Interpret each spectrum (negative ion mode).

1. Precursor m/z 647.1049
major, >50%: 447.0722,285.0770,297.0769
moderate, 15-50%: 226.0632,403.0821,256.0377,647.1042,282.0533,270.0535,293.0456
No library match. Ranked ion formulas (unconfirmed): C32H23O15- 0.80. The first would be C32H24O15 as [M-H]-. Assuming C32H23O15-: fragment formulas: 447.0722 C24H15O9-, 403.0821 C23H15O7-, 297.0769 C17H13O5-, 293.0456 C17H9O5-, 285.0770 C16H13O5-. CE 27.5.

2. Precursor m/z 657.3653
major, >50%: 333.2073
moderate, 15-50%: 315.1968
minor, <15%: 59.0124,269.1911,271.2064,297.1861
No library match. Ranked ion formulas (unconfirmed): C38H49N4O6- 0.14. CE 27.5.

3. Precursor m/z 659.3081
major, >50%: 659.3079 [C36H43N4O8- (precursor)],615.3183 [C35H43N4O6- (loss of CO2)]
moderate, 15-50%: 268.0379 [C15H8O5-•],147.0076,242.0583 [C12H8N3O3-],241.0505 [C14H9O4-],283.0610 [C16H11O5-],240.0427
minor, <15%: 213.0551 [C13H9O3-],255.0661 [C15H11O4-]
Ion formula probably C36H43N4O8-. (p = 0.69). CE 27.5.
Chance of each structure for C36H44N4O8 [M-H]-: coproporphyrinogen III, Cc1c2[nH]c(c1CCC(=O)O)Cc1[nH]c(c(CCC(=O)O)c1C)Cc1[nH]c(c(CCC(=O)O)c1C)Cc1[nH]c(c(C)c1CCC(=O)O)C2 (0.47) | Coproporphyrinogen I, Cc1c2[nH]c(c1CCC(=O)O)Cc1[nH]c(c(CCC(=O)O)c1C)Cc1[nH]c(c(CCC(=O)O)c1C)Cc1[nH]c(c(CCC(=O)O)c1C)C2 (0.05) | something else (0.48)

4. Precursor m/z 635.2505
major, >50%: 195.0656 [C10H11O4-],180.0420 [C7H6N3O3-]
moderate, 15-50%: 441.1923,162.0312 [C7H4N3O2-],440.1844
minor, <15%: 425.1599,151.0391 [C6H5N3O2-•],426.1698,150.0313 [C6H4N3O2-],177.0552 [C10H9O3-]
Ion formula probably C36H35N4O7-. (p = 0.57). CE 27.5.

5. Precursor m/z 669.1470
major, >50%: 339.0511 [C18H11O7-],495.0935 [C25H19O11-],295.0612 [C17H11O5-]
moderate, 15-50%: 469.1140 [C24H21O10-],121.0282,269.0821 [C16H13O4-],267.0663 [C16H11O4-],96.9587
minor, <15%: 251.0715 [C16H11O3-],173.0235
[M-H]- of C32H30O16; a weak lead is O=C(O)C1=CC(O)C(O)C(OC(=O)C2=Cc3cc(O)c(O)cc3C(c3ccc(O)c(O)c3)C2C(=O)OC2CC(C(=O)O)=CC(O)C2O)C1 or something close to it. (p = 0.50). CE 27.5.
Chance of each structure for C32H30O16 [M-H]-: O=C(O)C1=CC(O)C(O)C(OC(=O)C2=Cc3cc(O)c(O)cc3C(c3ccc(O)c(O)c3)C2C(=O)OC2CC(C(=O)O)=CC(O)C2O)C1 (0.35) | something else (0.65)

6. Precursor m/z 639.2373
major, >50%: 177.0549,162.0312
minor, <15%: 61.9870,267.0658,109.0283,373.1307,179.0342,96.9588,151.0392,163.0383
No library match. Formula: undetermined. CE 27.5.

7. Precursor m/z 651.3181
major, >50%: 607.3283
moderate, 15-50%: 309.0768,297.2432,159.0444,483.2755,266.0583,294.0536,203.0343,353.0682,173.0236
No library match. Formula: undetermined. Mass differences fit CO2 to 607.3283. CE 27.5.

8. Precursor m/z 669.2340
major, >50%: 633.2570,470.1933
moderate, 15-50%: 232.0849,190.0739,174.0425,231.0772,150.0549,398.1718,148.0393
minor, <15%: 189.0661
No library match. Formula: undetermined. Mass differences fit HCl to 633.2570. Fragments with one fitting formula: 174.0425 C7H4N5O-. CE 27.5.

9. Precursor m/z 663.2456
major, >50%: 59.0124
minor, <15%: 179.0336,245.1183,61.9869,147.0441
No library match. Ranked ion formulas (unconfirmed): C37H35N4O8- 0.11. CE 27.5.

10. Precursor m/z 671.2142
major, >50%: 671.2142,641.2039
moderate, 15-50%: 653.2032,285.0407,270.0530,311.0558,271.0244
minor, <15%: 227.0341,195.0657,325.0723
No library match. Ranked ion formulas (unconfirmed): C32H38F3O10S- 0.62. The first would be C32H39F3O10S as [M-H]-. Assuming C32H38F3O10S-: assigned ions: 653.2032 C32H36F3O9S-, 641.2039 C31H36F3O9S-. Mass differences fit H2O to 653.2032, CH2O to 641.2039. CE 27.5.

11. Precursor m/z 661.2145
major, >50%: 251.1076 [C17H15O2-]
minor, <15%: 119.0489,93.0331,455.1713 [C25H27O8-]
Ion formula probably C32H37O15-. (p = 0.59). CE 27.5.

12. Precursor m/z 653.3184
major, >50%: 609.3284 [C32H49O11- (loss of CO2)]
moderate, 15-50%: 59.0124,361.2748 [C23H37O3-]
minor, <15%: 219.1387 [C14H19O2-],71.0124,101.0228,567.3203,85.0279
Ion formula probably C33H49O13-. (p = 0.63). CE 27.5.

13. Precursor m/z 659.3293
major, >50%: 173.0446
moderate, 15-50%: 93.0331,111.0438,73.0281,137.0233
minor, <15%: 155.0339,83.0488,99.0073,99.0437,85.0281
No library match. Ranked ion formulas (unconfirmed): C33H47N4O10- 0.08. CE 27.5.

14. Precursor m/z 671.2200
major, >50%: 509.1667 [C24H29O12-],347.1137 [C18H19O7-]
minor, <15%: 122.0360,329.1032 [C18H17O6-],317.1030 [C17H17O6-],179.0342,193.0499 [C10H9O4-],137.0232,136.0154,166.0262
Ion C30H39O17-, likely [M-H]- of C30H40O17; structure open. (p = 0.79). CE 27.5.

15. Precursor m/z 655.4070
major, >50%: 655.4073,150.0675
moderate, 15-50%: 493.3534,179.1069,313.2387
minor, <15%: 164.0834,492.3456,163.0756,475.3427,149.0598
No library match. Ranked ion formulas (unconfirmed): C36H55N4O7- 0.12. Mass differences fit C6H10O5 to 493.3534. CE 27.5.

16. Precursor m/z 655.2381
major, >50%: 655.2396 [C31H39N6O6S2- (precursor)],469.1566 [C23H25N4O5S-],101.0231
moderate, 15-50%: 161.0447,619.2621,179.0555 [C6H11O6-],71.0125,145.0497,89.0230,125.0229 [C4H3N3O2-•]
Ion formula probably C31H39N6O6S2-. (p = 0.83). CE 27.5.

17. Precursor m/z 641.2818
major, >50%: 597.2923 [C30H45O12- (loss of CO2)]
moderate, 15-50%: 191.0554 [C7H11O6-],191.1070 [C12H15O2-],59.0124
minor, <15%: 193.0501 [C10H9O4-],349.2386 [C21H33O4-],85.0281,598.2948,101.0230,71.0124
Ion formula probably C31H45O14-. (p = 0.61). CE 27.5.

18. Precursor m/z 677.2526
major, >50%: 677.2529 [C27H41N4O16- (precursor)],548.2103 [C22H34N3O13-],128.0341
moderate, 15-50%: 100.0390,102.0545,124.0393 [C4H4N4O-•]
minor, <15%: 129.1021,160.0602,88.0391,146.0448
Ion formula probably C27H41N4O16-. (p = 0.88). CE 27.5.

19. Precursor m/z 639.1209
major, >50%: 287.0198,595.1309 [C26H27O16- (loss of CO2)]
moderate, 15-50%: 151.0026,286.0121
minor, <15%: 178.9977,243.0296 [C13H7O5-],202.0264,242.0217,259.0244 [C13H7O6-],215.0343 [C12H7O4-]
Ion C27H27O18-, likely [M-H]- of C27H28O18; structure open. (p = 0.86). CE 27.5.

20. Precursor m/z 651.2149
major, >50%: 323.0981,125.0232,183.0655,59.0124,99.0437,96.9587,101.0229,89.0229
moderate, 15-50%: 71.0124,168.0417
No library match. Formula: undetermined. Fragments with one fitting formula: 168.0417 C6H6N3O3-. CE 27.5.

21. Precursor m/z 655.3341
major, >50%: 595.3127 [C31H47O11- (loss of C2H4O2)]
moderate, 15-50%: 59.0124,359.2231 [C22H31O4-],377.2335 [C22H33O5-]
minor, <15%: 71.0124,101.0230,235.0817 [C9H15O7-],341.2124 [C22H29O3-],247.1339 [C15H19O3-],315.2324 [C21H31O2-]
Ion formula probably C33H51O13-. (p = 0.63). CE 27.5.

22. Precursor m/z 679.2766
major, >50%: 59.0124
Ion formula probably C38H39N4O8-. (p = 0.62). CE 27.5.

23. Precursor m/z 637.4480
major, >50%: 637.4480 [C40H61O6- (precursor)],549.4683 [C38H61O2- (loss of C2O4)]
minor, <15%: 121.0282,593.4584 [C39H61O4- (loss of CO2)],225.0919 [C15H13O2-],291.2334 [C19H31O2-],363.2696 [C26H35O-]
Ion formula probably C40H61O6-. (p = 0.80). CE 27.5.
Chance of each structure for C40H62O6 [M-H]-: CCCC(CC)C(Cc1cc(C(C)(C)C)c(O)c(C(C)(C)C)c1)(Cc1cc(C(C)(C)C)c(O)c(C(C)(C)C)c1)C(C(=O)O)C(=O)O (0.07) | CC(C)(C)c1cc(CC(CCCCCCC(Cc2cc(C(C)(C)C)c(O)c(C(C)(C)C)c2)C(=O)O)C(=O)O)cc(C(C)(C)C)c1O (0.06) | something else (0.87)

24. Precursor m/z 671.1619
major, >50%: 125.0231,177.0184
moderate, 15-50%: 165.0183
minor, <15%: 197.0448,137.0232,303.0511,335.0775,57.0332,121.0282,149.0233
Composition C32H31O16-; not identified further. CE 27.5.

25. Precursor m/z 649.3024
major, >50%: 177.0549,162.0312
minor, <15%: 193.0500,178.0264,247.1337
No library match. Formula: undetermined. CE 27.5.

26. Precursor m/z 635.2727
major, >50%: 244.0982 [C14H14NO3-],161.0472 [C7H5N4O-],175.0503,468.1777 [C24H26N3O7-]
moderate, 15-50%: 148.0393 [C6H4N4O-•],233.0929 [C12H13N2O3-],305.1145 [C15H17N2O5-],150.0549 [C6H6N4O-•],472.2080 [C24H30N3O7-],338.1148 [C18H16N3O4-]
Ion formula probably C33H39N4O9-. (p = 0.59). CE 27.5.

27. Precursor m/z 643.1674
major, >50%: 437.1243 [C24H21O8-]
moderate, 15-50%: 270.0535 [C15H10O5-•],481.1140 [C25H21O10-],227.0344 [C13H7O4-],302.0432 [C15H10O7-•]
minor, <15%: 391.0818 [C22H15O7-],256.0373 [C14H8O5-•],255.0301,392.0904,288.0283
Ion formula probably C31H31O15-. (p = 0.59). CE 27.5.

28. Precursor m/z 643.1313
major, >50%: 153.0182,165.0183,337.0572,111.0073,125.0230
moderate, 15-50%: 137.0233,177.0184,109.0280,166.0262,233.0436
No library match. Formula: undetermined. Fragments with one fitting formula: 166.0262 C6H4N3O3-. CE 27.5.

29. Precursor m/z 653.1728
major, >50%: 345.0617 [C17H13O8-],653.1732 [C29H33O17- (precursor)],329.0305 [C16H9O8-]
moderate, 15-50%: 330.0381 [C16H10O8-•],315.0150,344.0538 [C17H12O8-•]
minor, <15%: 287.0201,286.0121,301.0352 [C15H9O7-],258.0168
[M-H]- of C29H34O17; a weak lead is COc1cc(-c2oc3cc(O)cc(O)c3c(=O)c2OC2OC(COC3OC(C)C(O)C(O)C3O)C(O)C(O)C2O)cc(OC)c1O or something close to it. Class: Flavonoids. (p = 0.52). CE 27.5.
Chance of each structure for C29H34O17 [M-H]-: COc1cc(-c2oc3cc(O)cc(O)c3c(=O)c2OC2OC(COC3OC(C)C(O)C(O)C3O)C(O)C(O)C2O)cc(OC)c1O (0.28) | something else (0.72)

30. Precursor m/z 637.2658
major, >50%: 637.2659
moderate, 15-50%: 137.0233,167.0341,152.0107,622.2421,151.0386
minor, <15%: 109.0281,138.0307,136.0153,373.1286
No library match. Formula: undetermined. Fragments with one fitting formula: 138.0307 C5H4N3O2-. CE 27.5.

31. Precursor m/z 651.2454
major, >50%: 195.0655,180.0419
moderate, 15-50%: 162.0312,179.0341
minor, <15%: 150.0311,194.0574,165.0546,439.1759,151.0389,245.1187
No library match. Ranked ion formulas (unconfirmed): C36H35N4O8- 0.22. Fragments with one fitting formula: 150.0311 C6H4N3O2-. CE 27.5.

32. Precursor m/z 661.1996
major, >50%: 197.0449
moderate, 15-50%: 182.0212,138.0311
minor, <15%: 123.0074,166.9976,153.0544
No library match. Ranked ion formulas (unconfirmed): C29H33N4O14- 0.11. Fragments with one fitting formula: 138.0311 C5H4N3O2-. CE 27.5.

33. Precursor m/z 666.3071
major, >50%: 375.2000,272.0890 [C10H14N3O6-]
moderate, 15-50%: 393.2109 [C22H33O4S-],143.0449,349.2211 [C21H33O2S-],128.0340
minor, <15%: 254.0782 [C10H12N3O5-],153.0006,347.2048 [C21H31O2S-],666.3057 [C32H48N3O10S- (precursor)]
Ion formula probably C32H48N3O10S-. (p = 0.57). CE 27.5.

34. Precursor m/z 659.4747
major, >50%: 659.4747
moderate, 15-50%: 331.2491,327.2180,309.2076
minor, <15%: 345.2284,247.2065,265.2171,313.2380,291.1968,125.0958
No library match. Ranked ion formulas (unconfirmed): C37H63N4O6- 0.09. CE 27.5.

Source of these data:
Organism listed for the study: Ginkgo biloba
Instrument: Q Exactive
Title: Reference metabolome of Ginkgo biloba, several tissues, redundant spectra removed
